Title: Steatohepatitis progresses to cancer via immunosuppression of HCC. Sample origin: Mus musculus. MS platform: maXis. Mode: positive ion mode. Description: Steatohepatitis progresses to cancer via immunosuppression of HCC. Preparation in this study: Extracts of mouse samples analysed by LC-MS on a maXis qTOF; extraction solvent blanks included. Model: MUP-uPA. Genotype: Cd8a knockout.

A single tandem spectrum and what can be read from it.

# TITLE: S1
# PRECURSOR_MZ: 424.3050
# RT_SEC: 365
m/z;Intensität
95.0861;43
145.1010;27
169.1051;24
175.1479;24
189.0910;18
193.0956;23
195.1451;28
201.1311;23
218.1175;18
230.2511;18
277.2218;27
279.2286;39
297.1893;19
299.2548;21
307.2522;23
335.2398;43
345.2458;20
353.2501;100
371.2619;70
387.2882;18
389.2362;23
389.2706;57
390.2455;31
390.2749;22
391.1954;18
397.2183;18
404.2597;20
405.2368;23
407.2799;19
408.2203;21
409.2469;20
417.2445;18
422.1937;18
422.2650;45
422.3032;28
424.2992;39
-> Tentative composition C24H42NO5+.
